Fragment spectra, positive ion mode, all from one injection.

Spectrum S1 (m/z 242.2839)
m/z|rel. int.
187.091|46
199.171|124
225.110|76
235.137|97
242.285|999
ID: The ion is C16H36N+. RT = 6.4 min

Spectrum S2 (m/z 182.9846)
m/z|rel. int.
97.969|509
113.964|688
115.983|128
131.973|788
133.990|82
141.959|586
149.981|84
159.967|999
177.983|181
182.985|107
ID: Likely inorganic or metal-containing ion. Confidence 0.80. RT = 0.6 min

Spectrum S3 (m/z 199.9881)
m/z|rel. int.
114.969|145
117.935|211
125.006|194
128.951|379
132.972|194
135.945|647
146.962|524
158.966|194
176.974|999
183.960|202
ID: Likely inorganic or metal-containing ion. A better scan would help confirm this. Confidence 0.78. RT = 1.8 min

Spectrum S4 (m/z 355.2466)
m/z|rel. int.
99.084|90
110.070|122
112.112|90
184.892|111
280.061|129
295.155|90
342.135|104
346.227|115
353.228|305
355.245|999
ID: The ion is C18H36NaO5+. Another ion of the same compound would help confirm this. RT = 3.3 min

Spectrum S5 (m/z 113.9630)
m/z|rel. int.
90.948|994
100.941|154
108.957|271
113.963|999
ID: Likely inorganic or metal-containing ion. Confidence 0.80. RT = 2.6 min

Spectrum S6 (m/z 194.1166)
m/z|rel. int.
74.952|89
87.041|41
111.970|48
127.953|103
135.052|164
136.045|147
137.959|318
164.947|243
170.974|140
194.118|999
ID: Ion formula probably C11H16NO2+. A better scan would help confirm this. RT = 0.6 min

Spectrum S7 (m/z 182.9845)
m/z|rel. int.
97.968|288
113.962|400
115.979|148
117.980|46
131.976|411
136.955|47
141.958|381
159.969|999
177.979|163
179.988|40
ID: Likely inorganic or metal-containing ion. Confidence 0.80. RT = 1.4 min

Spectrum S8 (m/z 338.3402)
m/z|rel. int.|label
81.070|148|C6H9+
83.085|293|C6H11+
97.103|113|
114.091|144|C6H12NO+
125.096|99|C8H13O+
125.128|92|
137.133|94|C10H17+
303.303|163|C22H39+ loss of H2O + NH3
321.313|308|C22H41O+ loss of NH3
338.342|999|C22H44NO+ (precursor)
ID: A weak lead: FA 22:1 amide, C22H43NO, [M+H]+. Confidence 0.55. RT = 7.3 min

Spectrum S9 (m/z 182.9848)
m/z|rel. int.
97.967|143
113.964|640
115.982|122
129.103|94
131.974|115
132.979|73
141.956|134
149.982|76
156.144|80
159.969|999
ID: Likely inorganic or metal-containing ion. Confidence 0.80. RT = 2.6 min

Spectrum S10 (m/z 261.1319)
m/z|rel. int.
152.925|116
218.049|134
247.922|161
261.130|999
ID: Ion formula probably C10H22NaO6+. Another ion of the same compound would help confirm this. RT = 2.0 min

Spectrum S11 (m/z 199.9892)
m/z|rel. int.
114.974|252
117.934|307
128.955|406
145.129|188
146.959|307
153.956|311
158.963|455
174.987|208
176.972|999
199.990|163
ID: Likely inorganic or metal-containing ion. Confidence 0.80. RT = 2.3 min

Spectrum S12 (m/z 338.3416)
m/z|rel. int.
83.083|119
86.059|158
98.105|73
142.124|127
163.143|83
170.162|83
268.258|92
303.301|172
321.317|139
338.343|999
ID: The ion is C22H44NO+. RT = 6.6 min

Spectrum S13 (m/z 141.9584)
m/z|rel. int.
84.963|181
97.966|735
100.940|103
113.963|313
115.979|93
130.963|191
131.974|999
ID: Likely inorganic or metal-containing ion. Confidence 0.80. RT = 1.1 min

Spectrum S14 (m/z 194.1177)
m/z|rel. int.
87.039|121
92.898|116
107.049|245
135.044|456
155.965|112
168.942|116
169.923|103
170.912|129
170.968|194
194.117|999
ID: Likely formula C11H15NO2 ([M+H]+, ion C11H16NO2+). RT = 1.7 min

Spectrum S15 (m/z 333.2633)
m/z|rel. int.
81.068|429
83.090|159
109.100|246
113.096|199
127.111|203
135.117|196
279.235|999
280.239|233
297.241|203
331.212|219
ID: Precursor loses 2 H2O to 297.241. RT = 3.3 min

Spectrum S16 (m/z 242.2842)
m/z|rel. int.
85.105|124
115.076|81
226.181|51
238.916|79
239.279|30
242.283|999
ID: The ion is C16H36N+. RT = 5.2 min

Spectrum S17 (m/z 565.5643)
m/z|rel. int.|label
247.241|257|C18H31+
265.253|306|C18H33O+
281.294|347|C18H37N2+
282.279|766|C18H36NO+
299.305|425|C18H39N2O+
309.326|197|C20H41N2+
310.312|691|C20H40NO+
311.296|646|C20H39O2+
327.340|440|
565.567|999|C36H73N2O2+ (precursor)
ID: Likely formula C36H72N2O2 ([M+H]+, ion C36H73N2O2+). Confidence 0.75. RT = 7.5 min.
Structure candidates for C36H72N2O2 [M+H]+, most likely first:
- N-[2-(hexadecanoylamino)ethyl]octadecanamide, CCCCCCCCCCCCCCCCCC(=O)NCCNC(=O)CCCCCCCCCCCCCCC, p=0.38
- N-[4-(hexadecanoylamino)butyl]hexadecanamide, CCCCCCCCCCCCCCCC(=O)NCCCCNC(=O)CCCCCCCCCCCCCCC, p=0.05
- other, p=0.57

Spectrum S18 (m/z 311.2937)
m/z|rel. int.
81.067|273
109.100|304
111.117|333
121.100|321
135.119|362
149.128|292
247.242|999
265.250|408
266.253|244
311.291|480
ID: The ion is C20H39O2+. A better scan would help confirm this. RT = 7.5 min

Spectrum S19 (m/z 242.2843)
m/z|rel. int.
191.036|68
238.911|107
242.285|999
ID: Ion formula probably C16H36N+. A better scan would help confirm this. RT = 4.9 min

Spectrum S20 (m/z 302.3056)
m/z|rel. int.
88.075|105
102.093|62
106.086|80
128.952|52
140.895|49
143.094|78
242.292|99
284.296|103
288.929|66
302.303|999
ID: The ion is C18H40NO2+. RT = 4.3 min

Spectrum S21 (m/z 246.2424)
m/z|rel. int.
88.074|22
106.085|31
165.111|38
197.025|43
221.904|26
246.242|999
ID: The ion is C14H32NO2+. RT = 3.0 min

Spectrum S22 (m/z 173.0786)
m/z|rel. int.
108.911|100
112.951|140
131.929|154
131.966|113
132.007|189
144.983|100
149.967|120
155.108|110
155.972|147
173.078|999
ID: Ion formula probably C6H14NaO4+. Another ion of the same compound would help confirm this. Much of the strong signal is not assigned to this ion. RT = 0.7 min

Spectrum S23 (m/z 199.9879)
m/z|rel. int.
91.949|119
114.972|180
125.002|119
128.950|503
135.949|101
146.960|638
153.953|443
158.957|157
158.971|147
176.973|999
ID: Likely inorganic or metal-containing ion. Confidence 0.80. RT = 0.7 min

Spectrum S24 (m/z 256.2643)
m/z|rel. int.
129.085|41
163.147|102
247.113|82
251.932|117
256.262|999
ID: Ion formula probably C16H34NO+. A better scan would help confirm this. RT = 5.7 min

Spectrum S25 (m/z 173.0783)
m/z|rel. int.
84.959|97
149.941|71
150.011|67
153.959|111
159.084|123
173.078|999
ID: Ion formula probably C6H14NaO4+. Another ion of the same compound would help confirm this. RT = 3.4 min

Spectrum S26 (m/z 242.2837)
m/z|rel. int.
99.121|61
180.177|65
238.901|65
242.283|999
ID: The ion is C16H36N+. RT = 7.1 min

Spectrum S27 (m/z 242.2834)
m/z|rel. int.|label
85.102|129|C6H13+
135.121|41|
242.283|999|C16H36N+ (precursor)
ID: The ion is C16H36N+. Likely class: Organonitrogen compounds. A better scan would help confirm this. Confidence 0.97. RT = 5.6 min

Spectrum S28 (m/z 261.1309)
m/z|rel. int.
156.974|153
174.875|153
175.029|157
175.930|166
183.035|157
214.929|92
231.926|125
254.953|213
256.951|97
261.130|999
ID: Ion formula probably C10H22NaO6+. Another ion of the same compound would help confirm this. RT = 1.2 min

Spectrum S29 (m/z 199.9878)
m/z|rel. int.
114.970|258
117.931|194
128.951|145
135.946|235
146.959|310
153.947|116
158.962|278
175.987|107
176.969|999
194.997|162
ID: Likely inorganic or metal-containing ion. Confidence 0.80. RT = 1.2 min

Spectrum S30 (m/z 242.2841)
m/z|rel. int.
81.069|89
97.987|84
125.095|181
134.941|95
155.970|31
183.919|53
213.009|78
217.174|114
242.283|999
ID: Ion formula probably C16H36N+. RT = 3.9 min

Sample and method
Acquired on: maXis
Sample: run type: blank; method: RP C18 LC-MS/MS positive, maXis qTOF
Dataset: AMG 500 antibiotics 09222016
Repository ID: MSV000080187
